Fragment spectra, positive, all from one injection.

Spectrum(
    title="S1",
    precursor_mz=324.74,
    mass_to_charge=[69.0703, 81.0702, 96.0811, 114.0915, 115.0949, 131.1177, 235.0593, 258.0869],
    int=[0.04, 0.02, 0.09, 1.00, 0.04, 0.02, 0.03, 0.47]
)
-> Low-mass fragments fit 114.0915 C6H12NO+, 96.0811 C6H10N+. Eluted at 2.7 min.

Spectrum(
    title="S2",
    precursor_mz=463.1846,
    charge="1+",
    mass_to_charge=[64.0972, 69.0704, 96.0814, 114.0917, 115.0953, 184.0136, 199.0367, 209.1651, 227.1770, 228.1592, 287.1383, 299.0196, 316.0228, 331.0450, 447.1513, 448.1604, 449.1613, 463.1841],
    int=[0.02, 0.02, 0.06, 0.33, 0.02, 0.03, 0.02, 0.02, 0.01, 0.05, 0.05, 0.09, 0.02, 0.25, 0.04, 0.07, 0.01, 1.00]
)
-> Low-mass fragments fit 114.0917 C6H12NO+, 96.0814 C6H10N+, 69.0704 C5H9+. Eluted at 2.7 min.

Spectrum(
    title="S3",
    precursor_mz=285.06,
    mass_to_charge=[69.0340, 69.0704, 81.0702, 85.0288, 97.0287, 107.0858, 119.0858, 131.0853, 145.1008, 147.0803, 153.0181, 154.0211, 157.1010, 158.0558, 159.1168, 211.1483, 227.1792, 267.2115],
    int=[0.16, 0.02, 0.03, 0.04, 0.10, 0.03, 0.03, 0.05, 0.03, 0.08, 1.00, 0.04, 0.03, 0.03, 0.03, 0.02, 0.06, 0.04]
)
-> Low-mass fragments fit 97.0287 C5H5O2+, 69.0340 C4H5O+. Eluted at 2.7 min.

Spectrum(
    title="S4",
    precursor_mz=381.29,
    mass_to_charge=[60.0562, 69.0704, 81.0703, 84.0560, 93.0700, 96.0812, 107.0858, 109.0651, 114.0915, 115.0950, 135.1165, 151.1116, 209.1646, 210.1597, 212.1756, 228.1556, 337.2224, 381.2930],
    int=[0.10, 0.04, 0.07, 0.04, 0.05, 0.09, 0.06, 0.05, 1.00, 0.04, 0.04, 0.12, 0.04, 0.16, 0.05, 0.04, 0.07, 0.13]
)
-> Low-mass fragments fit 114.0915 C6H12NO+, 107.0858 C8H11+, 96.0812 C6H10N+, 93.0700 C7H9+, 81.0703 C6H9+. Eluted at 2.8 min.

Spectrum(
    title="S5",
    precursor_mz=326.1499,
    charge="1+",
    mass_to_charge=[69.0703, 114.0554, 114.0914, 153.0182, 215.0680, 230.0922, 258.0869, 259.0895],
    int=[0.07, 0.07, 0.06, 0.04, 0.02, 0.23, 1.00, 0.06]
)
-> Low-mass fragments fit 114.0914 C6H12NO+, 114.0554 C5H8NO2+, 69.0703 C5H9+. Eluted at 2.8 min.

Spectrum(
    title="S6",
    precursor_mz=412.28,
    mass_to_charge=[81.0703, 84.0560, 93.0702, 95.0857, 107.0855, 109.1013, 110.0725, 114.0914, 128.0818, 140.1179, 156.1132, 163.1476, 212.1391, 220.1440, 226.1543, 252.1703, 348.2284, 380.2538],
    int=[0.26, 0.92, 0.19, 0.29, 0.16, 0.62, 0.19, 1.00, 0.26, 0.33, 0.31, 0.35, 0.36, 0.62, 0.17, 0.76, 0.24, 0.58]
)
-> Low-mass fragments fit 156.1132 C7H14N3O+, 140.1179 C7H14N3+, 128.0818 C5H10N3O+, 114.0914 C6H12NO+, 109.1013 C8H13+, 107.0855 C8H11+, 95.0857 C7H11+, 93.0702 C7H9+, 84.0560 C3H6N3+, 81.0703 C6H9+. Eluted at 2.8 min.

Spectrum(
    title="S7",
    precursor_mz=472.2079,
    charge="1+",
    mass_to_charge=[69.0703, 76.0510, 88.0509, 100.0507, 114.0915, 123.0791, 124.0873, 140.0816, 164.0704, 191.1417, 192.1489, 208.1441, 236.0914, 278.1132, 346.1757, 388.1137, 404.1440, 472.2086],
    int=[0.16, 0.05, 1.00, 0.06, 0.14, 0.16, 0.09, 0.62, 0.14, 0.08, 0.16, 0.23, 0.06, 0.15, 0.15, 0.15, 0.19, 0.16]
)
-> Low-mass fragments fit 140.0816 C6H10N3O+, 124.0873 C6H10N3+, 114.0915 C6H12NO+, 100.0507 C3H6N3O+, 69.0703 C5H9+. Eluted at 2.8 min.

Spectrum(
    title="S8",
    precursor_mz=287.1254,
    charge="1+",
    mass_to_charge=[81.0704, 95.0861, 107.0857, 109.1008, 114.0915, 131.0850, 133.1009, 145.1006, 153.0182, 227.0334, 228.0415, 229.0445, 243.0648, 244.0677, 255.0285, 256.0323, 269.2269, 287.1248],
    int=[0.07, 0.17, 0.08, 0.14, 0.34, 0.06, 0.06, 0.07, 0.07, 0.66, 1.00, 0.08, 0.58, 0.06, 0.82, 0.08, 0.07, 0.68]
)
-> Low-mass fragments fit 133.1009 C10H13+, 114.0915 C6H12NO+, 107.0857 C8H11+, 95.0861 C7H11+, 81.0704 C6H9+. Eluted at 2.8 min.

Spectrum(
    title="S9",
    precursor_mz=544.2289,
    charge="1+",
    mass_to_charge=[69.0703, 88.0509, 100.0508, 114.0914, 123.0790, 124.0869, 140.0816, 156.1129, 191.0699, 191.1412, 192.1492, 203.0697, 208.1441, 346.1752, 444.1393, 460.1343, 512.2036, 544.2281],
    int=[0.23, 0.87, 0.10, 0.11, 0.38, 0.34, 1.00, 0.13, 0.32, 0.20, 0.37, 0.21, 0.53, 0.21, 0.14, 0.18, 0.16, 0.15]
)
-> Low-mass fragments fit 156.1129 C7H14N3O+, 140.0816 C6H10N3O+, 124.0869 C6H10N3+, 114.0914 C6H12NO+, 100.0508 C3H6N3O+, 69.0703 C5H9+. Eluted at 2.8 min.

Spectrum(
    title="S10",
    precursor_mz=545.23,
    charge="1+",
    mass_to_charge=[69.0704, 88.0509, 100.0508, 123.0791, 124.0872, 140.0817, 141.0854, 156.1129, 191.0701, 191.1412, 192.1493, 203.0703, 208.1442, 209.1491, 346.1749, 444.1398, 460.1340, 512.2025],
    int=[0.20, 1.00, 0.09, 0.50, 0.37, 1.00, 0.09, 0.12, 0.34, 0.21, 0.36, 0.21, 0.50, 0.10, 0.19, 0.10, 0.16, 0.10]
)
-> Low-mass fragments fit 156.1129 C7H14N3O+, 140.0817 C6H10N3O+, 124.0872 C6H10N3+, 100.0508 C3H6N3O+, 69.0704 C5H9+. Eluted at 2.8 min.

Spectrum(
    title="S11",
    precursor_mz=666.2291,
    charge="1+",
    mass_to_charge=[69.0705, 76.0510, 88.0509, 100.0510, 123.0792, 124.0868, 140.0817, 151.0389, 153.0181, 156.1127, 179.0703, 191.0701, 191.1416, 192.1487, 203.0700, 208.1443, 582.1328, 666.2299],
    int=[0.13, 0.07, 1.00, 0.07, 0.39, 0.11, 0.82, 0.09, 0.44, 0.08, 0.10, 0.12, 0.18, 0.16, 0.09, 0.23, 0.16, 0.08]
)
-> Low-mass fragments fit 140.0817 C6H10N3O+, 124.0868 C6H10N3+, 100.0510 C3H6N3O+, 69.0705 C5H9+. Eluted at 2.9 min.

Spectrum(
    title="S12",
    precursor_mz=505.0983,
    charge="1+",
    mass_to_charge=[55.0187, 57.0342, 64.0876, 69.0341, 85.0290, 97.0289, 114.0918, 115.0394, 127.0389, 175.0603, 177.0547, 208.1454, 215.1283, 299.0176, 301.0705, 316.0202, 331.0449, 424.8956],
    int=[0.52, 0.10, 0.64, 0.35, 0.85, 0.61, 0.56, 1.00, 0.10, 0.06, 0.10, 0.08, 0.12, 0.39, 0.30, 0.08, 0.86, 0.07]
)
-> Low-mass fragments fit 127.0389 C6H7O3+, 115.0394 C5H7O3+, 114.0918 C6H12NO+, 97.0289 C5H5O2+, 85.0290 C4H5O2+, 69.0341 C4H5O+. Eluted at 2.9 min.

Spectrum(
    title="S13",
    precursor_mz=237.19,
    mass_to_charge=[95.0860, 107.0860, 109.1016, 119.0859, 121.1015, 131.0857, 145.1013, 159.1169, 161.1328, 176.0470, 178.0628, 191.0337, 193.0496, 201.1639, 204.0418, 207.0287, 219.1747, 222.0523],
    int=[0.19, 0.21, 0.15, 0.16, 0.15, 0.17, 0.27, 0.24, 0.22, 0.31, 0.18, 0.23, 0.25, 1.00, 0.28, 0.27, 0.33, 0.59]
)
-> No confident match or formula. Eluted at 2.9 min.

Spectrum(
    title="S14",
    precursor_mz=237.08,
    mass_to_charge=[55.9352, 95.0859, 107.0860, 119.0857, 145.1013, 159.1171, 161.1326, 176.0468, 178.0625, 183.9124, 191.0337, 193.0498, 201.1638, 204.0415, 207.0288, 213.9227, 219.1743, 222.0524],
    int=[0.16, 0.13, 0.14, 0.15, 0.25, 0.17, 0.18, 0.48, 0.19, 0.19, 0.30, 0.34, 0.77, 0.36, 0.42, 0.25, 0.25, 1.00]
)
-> Low-mass fragments fit 145.1013 C11H13+, 119.0857 C9H11+, 107.0860 C8H11+, 95.0859 C7H11+. Eluted at 2.9 min.

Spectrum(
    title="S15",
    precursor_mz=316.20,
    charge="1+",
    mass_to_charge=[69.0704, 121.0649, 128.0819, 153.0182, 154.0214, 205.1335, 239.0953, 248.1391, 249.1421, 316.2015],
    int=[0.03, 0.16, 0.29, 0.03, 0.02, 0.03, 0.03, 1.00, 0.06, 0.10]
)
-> Low-mass fragments fit 128.0819 C5H10N3O+, 121.0649 C8H9O+. Eluted at 3.0 min.

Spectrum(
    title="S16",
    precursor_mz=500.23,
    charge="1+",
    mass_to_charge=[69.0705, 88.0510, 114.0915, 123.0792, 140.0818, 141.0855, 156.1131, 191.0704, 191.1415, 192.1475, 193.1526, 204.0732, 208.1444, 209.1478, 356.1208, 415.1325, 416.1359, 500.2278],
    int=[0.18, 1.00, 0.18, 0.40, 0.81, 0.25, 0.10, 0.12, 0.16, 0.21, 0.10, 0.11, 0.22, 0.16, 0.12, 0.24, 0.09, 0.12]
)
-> Low-mass fragments fit 156.1131 C7H14N3O+, 140.0818 C6H10N3O+, 114.0915 C6H12NO+, 69.0705 C5H9+. Eluted at 3.0 min.

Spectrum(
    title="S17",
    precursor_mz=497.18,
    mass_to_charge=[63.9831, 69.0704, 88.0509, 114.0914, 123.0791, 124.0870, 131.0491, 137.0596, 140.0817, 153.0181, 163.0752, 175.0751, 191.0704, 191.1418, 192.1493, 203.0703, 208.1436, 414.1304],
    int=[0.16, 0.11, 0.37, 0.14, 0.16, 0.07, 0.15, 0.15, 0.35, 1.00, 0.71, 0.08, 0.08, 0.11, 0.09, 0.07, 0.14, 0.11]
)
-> Low-mass fragments fit 140.0817 C6H10N3O+, 124.0870 C6H10N3+, 114.0914 C6H12NO+, 69.0704 C5H9+. Eluted at 3.0 min.

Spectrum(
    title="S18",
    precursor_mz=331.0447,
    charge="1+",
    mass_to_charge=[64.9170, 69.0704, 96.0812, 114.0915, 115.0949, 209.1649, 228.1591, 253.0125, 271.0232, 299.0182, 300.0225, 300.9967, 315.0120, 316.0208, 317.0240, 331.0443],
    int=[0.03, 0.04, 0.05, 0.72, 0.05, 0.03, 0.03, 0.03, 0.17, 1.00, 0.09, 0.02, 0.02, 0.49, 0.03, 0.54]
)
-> Low-mass fragments fit 114.0915 C6H12NO+, 96.0812 C6H10N+. Eluted at 3.0 min.

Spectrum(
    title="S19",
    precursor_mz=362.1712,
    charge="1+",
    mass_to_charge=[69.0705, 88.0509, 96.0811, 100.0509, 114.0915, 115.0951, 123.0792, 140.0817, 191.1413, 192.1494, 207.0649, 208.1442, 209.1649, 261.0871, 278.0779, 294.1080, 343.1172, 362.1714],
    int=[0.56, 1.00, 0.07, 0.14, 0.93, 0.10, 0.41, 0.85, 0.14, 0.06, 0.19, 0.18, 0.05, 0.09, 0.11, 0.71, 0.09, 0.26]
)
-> Low-mass fragments fit 140.0817 C6H10N3O+, 114.0915 C6H12NO+, 100.0509 C3H6N3O+, 96.0811 C6H10N+, 69.0705 C5H9+. Eluted at 3.1 min.

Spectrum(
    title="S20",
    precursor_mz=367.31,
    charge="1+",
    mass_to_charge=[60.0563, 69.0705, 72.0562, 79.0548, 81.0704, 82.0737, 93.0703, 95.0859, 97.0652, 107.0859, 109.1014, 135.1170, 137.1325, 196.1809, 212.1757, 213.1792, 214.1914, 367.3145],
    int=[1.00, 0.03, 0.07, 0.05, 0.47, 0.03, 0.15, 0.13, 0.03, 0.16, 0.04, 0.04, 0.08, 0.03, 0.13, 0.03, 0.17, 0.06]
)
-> Low-mass fragments fit 137.1325 C10H17+, 107.0859 C8H11+, 95.0859 C7H11+, 93.0703 C7H9+, 81.0704 C6H9+. Eluted at 3.2 min.

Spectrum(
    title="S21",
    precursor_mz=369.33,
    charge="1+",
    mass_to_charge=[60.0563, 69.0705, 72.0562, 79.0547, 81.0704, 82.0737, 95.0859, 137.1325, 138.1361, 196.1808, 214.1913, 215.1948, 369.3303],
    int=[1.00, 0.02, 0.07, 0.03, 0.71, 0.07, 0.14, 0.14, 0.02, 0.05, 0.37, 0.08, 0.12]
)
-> Low-mass fragments fit 137.1325 C10H17+, 95.0859 C7H11+, 81.0704 C6H9+, 72.0562 C2H6N3+. Eluted at 3.2 min.

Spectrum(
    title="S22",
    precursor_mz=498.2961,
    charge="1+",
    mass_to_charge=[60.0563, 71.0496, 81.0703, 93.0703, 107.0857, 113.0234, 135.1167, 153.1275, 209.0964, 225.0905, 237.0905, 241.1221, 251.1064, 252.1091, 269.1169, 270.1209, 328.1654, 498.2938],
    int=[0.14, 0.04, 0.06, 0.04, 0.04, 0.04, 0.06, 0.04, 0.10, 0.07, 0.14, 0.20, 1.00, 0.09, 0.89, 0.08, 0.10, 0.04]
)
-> Low-mass fragments fit 81.0703 C6H9+. Eluted at 3.2 min.

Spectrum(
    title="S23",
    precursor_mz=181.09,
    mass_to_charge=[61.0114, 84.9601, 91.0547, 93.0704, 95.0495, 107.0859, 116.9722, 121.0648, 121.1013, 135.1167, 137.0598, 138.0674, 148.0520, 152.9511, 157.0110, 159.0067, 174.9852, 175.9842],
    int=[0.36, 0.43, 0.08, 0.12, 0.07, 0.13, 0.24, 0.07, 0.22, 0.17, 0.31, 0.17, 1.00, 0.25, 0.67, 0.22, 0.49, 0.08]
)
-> Unassigned. Eluted at 3.3 min.

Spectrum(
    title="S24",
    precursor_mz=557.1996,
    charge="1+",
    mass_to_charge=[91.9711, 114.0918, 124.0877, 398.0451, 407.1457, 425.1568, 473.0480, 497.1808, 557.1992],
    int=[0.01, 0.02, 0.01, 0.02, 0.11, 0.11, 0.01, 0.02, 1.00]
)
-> Low-mass fragments fit 114.0918 C6H12NO+. Eluted at 3.3 min.

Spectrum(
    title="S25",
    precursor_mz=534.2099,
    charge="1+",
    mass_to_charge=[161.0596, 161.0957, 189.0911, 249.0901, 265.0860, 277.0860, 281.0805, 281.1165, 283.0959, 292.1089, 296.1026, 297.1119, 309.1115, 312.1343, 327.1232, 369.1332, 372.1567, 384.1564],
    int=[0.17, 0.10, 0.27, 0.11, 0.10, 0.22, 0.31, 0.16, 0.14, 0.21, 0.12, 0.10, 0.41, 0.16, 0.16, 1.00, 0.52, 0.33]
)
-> No confident match or formula. Eluted at 3.3 min.

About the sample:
Sample origin: Euphorbiaceae
Mass spectrometer: Q-Exactive Plus
Study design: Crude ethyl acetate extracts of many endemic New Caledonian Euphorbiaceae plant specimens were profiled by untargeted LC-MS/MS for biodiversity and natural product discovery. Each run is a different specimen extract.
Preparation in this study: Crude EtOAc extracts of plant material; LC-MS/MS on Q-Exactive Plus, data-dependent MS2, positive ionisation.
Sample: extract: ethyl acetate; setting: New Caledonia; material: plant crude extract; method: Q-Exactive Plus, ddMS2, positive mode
Project: New Caledonian Euphorbiaceae part2
Accession: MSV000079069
